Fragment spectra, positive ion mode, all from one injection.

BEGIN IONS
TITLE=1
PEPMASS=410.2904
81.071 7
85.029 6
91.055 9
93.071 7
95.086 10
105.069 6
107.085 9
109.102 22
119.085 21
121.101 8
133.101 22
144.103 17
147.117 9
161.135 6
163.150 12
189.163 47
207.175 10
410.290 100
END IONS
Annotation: C23H40NO5+; most likely C23H39NO5 as [M+H]+. No structure assigned. Estimated probability 0.79. tR 328 s.
Peak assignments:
85.029: C4H5O2+
91.055: C7H7+
93.071: C7H9+
95.086: C7H11+
107.085: C8H11+
109.102: C8H13+
119.085: C9H11+
121.101: C9H13+
133.101: C10H13+
144.103: C7H14NO2+
147.117: C11H15+
189.163: C14H21+
207.175: C14H23O+
410.290: C23H40NO5+ precursor

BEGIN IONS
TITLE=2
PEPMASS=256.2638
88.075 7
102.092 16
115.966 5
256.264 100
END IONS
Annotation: C16H34NO+; most likely C16H33NO as [M+H]+. No structure assigned. Estimated probability 0.71. tR 473 s.
Chance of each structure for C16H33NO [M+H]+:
N-(12-methyltridecyl)acetamide, CC(=O)NCCCCCCCCCCCC(C)C: 0.12
N-tetradecylacetamide, CCCCCCCCCCCCCCNC(C)=O: 0.09
Palmitamide, CCCCCCCCCCCCCCCC(N)=O: 0.07
N-methylpentadecanamide, CCCCCCCCCCCCCCC(=O)NC: 0.04
not listed: 0.68
Peak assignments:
88.075: C4H10NO+
102.092: C5H12NO+
256.264: C16H34NO+ precursor

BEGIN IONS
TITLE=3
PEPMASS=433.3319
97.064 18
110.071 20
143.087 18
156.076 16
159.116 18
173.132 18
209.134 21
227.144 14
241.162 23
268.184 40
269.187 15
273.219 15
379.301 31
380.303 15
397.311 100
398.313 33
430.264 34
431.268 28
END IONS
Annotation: Tentative composition C27H45O4+. A better scan would help confirm this. tR 315 s.

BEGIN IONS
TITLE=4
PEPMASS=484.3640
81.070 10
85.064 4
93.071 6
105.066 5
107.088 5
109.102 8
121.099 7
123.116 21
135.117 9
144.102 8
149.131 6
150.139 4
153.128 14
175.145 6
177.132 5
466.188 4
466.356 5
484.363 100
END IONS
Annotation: Tentative composition C27H50NO6+. Estimated probability 0.76. tR 297 s.
Peak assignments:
81.070: C6H9+
85.064: C5H9O+
93.071: C7H9+
123.116: C9H15+
135.117: C10H15+
144.102: C7H14NO2+
153.128: C10H17O+
466.356: C27H48NO5+ (loss of H2O)
484.363: C27H50NO6+ precursor

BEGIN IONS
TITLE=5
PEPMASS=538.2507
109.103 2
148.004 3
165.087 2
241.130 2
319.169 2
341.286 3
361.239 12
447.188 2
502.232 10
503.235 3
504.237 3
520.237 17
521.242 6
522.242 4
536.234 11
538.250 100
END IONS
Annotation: Precursor loses 2 H2O to 502.232, C3H9NO2 to 447.188. Formula candidates: C23H40NO13+ 0.89. The first would be C23H39NO13 as [M+H]+. Assuming C23H40NO13+: main product ions: 520.237 C23H38NO12+, 502.232 C23H36NO11+, 447.188 C20H31O11+, 361.239 C22H33O4+. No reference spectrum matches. tR 302 s.

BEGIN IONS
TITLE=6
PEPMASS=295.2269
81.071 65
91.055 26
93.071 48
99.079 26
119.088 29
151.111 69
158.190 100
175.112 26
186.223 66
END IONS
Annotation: Tentative composition C18H31O3+. A better scan would help confirm this. tR 408 s.

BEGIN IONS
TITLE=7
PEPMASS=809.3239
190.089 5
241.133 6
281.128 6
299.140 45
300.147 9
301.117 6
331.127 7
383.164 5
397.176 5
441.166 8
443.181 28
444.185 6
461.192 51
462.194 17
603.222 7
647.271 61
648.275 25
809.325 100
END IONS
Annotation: Tentative composition C40H49N4O14+. Estimated probability 0.58. tR 307 s.
Peak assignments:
241.133: C15H17N2O+
281.128: C17H17N2O2+
299.140: C17H19N2O3+
300.147: C17H20N2O3+•
383.164: C26H23O3+
397.176: C22H25N2O5+
461.192: C23H29N2O8+
809.325: C40H49N4O14+ precursor

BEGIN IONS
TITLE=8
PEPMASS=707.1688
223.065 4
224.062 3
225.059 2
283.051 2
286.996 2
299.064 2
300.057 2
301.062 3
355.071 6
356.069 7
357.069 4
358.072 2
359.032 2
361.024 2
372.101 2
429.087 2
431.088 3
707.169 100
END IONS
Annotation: Reads as siloxane background ion. A better scan would help confirm this. Estimated probability 0.93. tR 570 s.

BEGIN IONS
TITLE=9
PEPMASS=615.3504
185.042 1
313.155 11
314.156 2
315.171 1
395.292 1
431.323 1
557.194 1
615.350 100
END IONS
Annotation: Tentative composition C33H52NaO9+. A better scan would help confirm this. Estimated probability 0.72. tR 348 s.
Peak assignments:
185.042: C6H10NaO5+
395.292: C25H40NaO2+
615.350: C33H52NaO9+ precursor

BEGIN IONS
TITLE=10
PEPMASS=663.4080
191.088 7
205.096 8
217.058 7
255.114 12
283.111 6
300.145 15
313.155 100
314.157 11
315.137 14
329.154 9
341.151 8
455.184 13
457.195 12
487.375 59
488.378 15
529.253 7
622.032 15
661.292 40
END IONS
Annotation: Tentative composition C35H60NaO10+. A better scan would help confirm this. tR 372 s.

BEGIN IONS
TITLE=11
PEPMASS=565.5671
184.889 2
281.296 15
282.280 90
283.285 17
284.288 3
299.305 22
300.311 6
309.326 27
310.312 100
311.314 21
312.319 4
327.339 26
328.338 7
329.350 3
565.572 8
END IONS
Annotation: Likely N-[2-(hexadecanoylamino)ethyl]octadecanamide, CCCCCCCCCCCCCCCCCC(=O)NCCNC(=O)CCCCCCCCCCCCCCC or a close isomer (C36H72N2O2, [M+H]+). Likely class: Fatty Acyls. Estimated probability 0.73. tR 590 s.
Chance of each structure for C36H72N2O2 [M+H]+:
N-[2-(hexadecanoylamino)ethyl]octadecanamide, CCCCCCCCCCCCCCCCCC(=O)NCCNC(=O)CCCCCCCCCCCCCCC: 0.73
not listed: 0.27
Peak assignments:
281.296: C18H37N2+
282.280: C18H36NO+
299.305: C18H39N2O+
309.326: C20H41N2+
310.312: C20H40NO+
327.339: C20H43N2O+
565.572: C36H73N2O2+ precursor

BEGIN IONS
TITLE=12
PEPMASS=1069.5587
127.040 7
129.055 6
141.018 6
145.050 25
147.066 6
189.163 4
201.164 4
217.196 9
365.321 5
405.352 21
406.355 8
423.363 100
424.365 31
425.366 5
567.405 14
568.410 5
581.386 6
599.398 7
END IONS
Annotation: Likely Soyasaponin bg, CC1=C(O)C(=O)CC(OC2CC(C)(C)CC3C4=CCC5C6(C)CCC(OC7OC(C(=O)O)C(O)C(O)C7OC7OC(CO)C(O)C(O)C7OC7OC(C)C(O)C(O)C7O)C(C)(CO)C6CCC5(C)C4(C)CCC23C)O1 or a close isomer (C54H84O21, [M+H]+). Estimated probability 0.72. tR 339 s.
Chance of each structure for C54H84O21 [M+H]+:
Soyasaponin bg, CC1=C(O)C(=O)CC(OC2CC(C)(C)CC3C4=CCC5C6(C)CCC(OC7OC(C(=O)O)C(O)C(O)C7OC7OC(CO)C(O)C(O)C7OC7OC(C)C(O)C(O)C7O)C(C)(CO)C6CCC5(C)C4(C)CCC23C)O1: 0.72
not listed: 0.28
Peak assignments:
127.040: C6H7O3+
129.055: C6H9O3+
141.018: C6H5O4+
145.050: C6H9O4+
147.066: C6H11O4+
201.164: C15H21+
217.196: C16H25+
365.321: C27H41+
405.352: C30H45+
423.363: C30H47O+
599.398: C36H55O7+

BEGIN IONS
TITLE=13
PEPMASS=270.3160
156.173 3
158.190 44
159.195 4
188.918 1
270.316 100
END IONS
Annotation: Likely Dimethyldioctylammonium, CCCCCCCC[N+](C)(C)CCCCCCCC (C18H40N, [M]+). Likely class: Organonitrogen compounds. Estimated probability 0.83. tR 368 s.
Chance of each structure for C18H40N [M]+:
Dimethyldioctylammonium, CCCCCCCC[N+](C)(C)CCCCCCCC: 0.83
not listed: 0.17
Peak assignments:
158.190: C10H24N+
270.316: C18H40N+ precursor

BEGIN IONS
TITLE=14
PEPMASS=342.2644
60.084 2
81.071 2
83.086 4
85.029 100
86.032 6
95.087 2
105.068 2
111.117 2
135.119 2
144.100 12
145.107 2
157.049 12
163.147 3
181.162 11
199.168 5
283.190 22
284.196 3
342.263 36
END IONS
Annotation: Composition C19H36NO4+; not identified further. A better scan would help confirm this. Estimated probability 0.98. tR 313 s.
Peak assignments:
83.086: C6H11+
85.029: C4H5O2+
157.049: C7H9O4+
283.190: C16H27O4+ (loss of C3H9N)
342.263: C19H36NO4+ precursor

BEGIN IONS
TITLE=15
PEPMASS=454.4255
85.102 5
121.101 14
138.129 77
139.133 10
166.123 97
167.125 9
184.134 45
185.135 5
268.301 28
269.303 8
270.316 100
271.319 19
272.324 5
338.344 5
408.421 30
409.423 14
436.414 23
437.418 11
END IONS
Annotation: [M+H]+ of C28H55NO3; a weak lead is 10-(octadecylamino)-10-oxodecanoic acid, CCCCCCCCCCCCCCCCCCNC(=O)CCCCCCCCC(=O)O or something close to it. Likely class: Fatty Acyls. Estimated probability 0.69. tR 553 s.
Chance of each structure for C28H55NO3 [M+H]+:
10-(octadecylamino)-10-oxodecanoic acid, CCCCCCCCCCCCCCCCCCNC(=O)CCCCCCCCC(=O)O: 0.69
not listed: 0.31
Peak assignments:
85.102: C6H13+
121.101: C9H13+
138.129: C9H16N+
166.123: C10H16NO+
184.134: C10H18NO2+
268.301: C18H38N+
270.316: C18H40N+
338.344: C22H44NO+
408.421: C27H54NO+ (loss of CH2O2)
436.414: C28H54NO2+ (loss of H2O)

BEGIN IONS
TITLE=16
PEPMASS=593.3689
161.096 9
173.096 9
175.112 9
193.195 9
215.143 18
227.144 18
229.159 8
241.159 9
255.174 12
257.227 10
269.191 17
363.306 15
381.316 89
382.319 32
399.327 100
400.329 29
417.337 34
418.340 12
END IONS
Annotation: C33H53O9+; most likely C33H52O9 as [M+H]+. No structure assigned. Estimated probability 0.75. tR 362 s.
Peak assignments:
161.096: C11H13O+
173.096: C12H13O+
175.112: C12H15O+
193.195: C14H25+
215.143: C15H19O+
227.144: C16H19O+
229.159: C16H21O+
241.159: C17H21O+
255.174: C18H23O+
257.227: C19H29+
269.191: C19H25O+
363.306: C27H39+
381.316: C27H41O+
399.327: C27H43O2+
417.337: C27H45O3+

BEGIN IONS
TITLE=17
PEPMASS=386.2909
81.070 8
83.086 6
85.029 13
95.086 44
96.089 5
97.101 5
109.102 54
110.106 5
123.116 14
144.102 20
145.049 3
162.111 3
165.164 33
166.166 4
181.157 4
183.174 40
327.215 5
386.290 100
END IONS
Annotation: C21H40NO5+; most likely C21H39NO5 as [M+H]+. No structure assigned. Estimated probability 0.85. tR 321 s.
Peak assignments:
81.070: C6H9+
83.086: C6H11+
85.029: C4H5O2+
95.086: C7H11+
97.101: C7H13+
109.102: C8H13+
123.116: C9H15+
144.102: C7H14NO2+
145.049: C6H9O4+
165.164: C12H21+
183.174: C12H23O+
386.290: C21H40NO5+ precursor

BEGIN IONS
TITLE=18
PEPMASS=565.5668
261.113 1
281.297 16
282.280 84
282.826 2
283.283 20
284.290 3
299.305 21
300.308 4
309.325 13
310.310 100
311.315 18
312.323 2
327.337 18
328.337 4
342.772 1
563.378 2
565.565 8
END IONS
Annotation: Likely N-[2-(hexadecanoylamino)ethyl]octadecanamide, CCCCCCCCCCCCCCCCCC(=O)NCCNC(=O)CCCCCCCCCCCCCCC or a close isomer (C36H72N2O2, [M+H]+). Likely class: Fatty Acyls. Estimated probability 0.73. tR 591 s.
Chance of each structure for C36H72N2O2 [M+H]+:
N-[2-(hexadecanoylamino)ethyl]octadecanamide, CCCCCCCCCCCCCCCCCC(=O)NCCNC(=O)CCCCCCCCCCCCCCC: 0.73
not listed: 0.27
Peak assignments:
281.297: C18H37N2+
282.280: C18H36NO+
299.305: C18H39N2O+
310.310: C20H40NO+
327.337: C20H43N2O+
565.565: C36H73N2O2+ precursor

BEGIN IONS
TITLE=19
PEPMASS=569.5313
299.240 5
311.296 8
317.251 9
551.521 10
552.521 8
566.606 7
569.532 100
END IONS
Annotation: Reads as inorganic or metal-containing ion. A better scan would help confirm this. Estimated probability 0.76. tR 508 s.

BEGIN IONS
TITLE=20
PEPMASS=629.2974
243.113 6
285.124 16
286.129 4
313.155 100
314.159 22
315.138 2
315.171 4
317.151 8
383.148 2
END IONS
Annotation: Tentative composition C35H41N4O7+. Estimated probability 0.69. tR 375 s.
Peak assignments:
243.113: C14H15N2O2+
285.124: C16H17N2O3+
313.155: C18H21N2O3+
315.171: C18H23N2O3+
317.151: C17H21N2O4+

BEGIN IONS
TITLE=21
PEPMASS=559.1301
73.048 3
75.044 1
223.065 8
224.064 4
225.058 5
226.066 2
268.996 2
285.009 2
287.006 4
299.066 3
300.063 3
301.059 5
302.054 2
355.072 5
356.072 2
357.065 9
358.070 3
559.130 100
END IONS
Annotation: Reads as siloxane background ion. A better scan would help confirm this. Estimated probability 0.86. tR 508 s.

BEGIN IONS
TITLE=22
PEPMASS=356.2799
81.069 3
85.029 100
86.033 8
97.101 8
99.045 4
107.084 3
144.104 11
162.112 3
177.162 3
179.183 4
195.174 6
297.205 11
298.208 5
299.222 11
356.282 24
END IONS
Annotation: Composition C20H38NO4+; not identified further. Likely class: Fatty Acyls. A better scan would help confirm this. Estimated probability 0.97. tR 341 s.
Peak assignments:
85.029: C4H5O2+
97.101: C7H13+
99.045: C5H7O2+
299.222: C17H31O4+ (loss of C3H7N)
356.282: C20H38NO4+ precursor

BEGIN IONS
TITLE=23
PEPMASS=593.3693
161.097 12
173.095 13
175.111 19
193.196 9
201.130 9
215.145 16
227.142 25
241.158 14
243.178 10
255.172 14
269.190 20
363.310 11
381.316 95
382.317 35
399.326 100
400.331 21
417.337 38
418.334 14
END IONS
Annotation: C33H53O9+; most likely C33H52O9 as [M+H]+. No structure assigned. Likely class: Steroids and steroid derivatives. Another ion of the same compound would help confirm this. Estimated probability 0.78. tR 363 s.
Peak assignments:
193.196: C14H25+
241.158: C17H21O+
269.190: C19H25O+
363.310: C20H43O5+
381.316: C27H41O+
399.326: C27H43O2+
417.337: C27H45O3+

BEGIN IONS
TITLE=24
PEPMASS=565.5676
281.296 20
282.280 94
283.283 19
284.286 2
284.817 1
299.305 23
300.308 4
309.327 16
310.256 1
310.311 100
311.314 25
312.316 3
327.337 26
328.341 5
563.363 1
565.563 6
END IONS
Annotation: Likely N-[2-(hexadecanoylamino)ethyl]octadecanamide, CCCCCCCCCCCCCCCCCC(=O)NCCNC(=O)CCCCCCCCCCCCCCC or a close isomer (C36H72N2O2, [M+H]+). Likely class: Fatty Acyls. Estimated probability 0.73. tR 593 s.
Chance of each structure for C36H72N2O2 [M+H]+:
N-[2-(hexadecanoylamino)ethyl]octadecanamide, CCCCCCCCCCCCCCCCCC(=O)NCCNC(=O)CCCCCCCCCCCCCCC: 0.73
not listed: 0.27
Peak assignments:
281.296: C18H37N2+
282.280: C18H36NO+
299.305: C18H39N2O+
309.327: C20H41N2+
310.311: C20H40NO+
327.337: C20H43N2O+
565.563: C36H73N2O2+ precursor

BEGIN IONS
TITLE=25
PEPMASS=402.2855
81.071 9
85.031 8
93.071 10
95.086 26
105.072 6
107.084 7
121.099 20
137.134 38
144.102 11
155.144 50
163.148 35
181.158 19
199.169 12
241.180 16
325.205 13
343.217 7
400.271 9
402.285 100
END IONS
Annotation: C21H40NO6+; most likely C21H39NO6 as [M+H]+. No structure assigned. Estimated probability 0.87. tR 280 s.
Peak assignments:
81.071: C6H9+
95.086: C7H11+
144.102: C7H14NO2+
155.144: C10H19O+
163.148: C12H19+
181.158: C12H21O+
199.169: C12H23O2+
241.180: C14H25O3+
402.285: C21H40NO6+ precursor

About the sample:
Organism: Acinonyx jubatus
Instrument: maXis
This injection: method: C18 UHPLC, maXis Q-TOF, positive mode; treatment: beef-only diet; material: feces; extract: 50% methanol
Project: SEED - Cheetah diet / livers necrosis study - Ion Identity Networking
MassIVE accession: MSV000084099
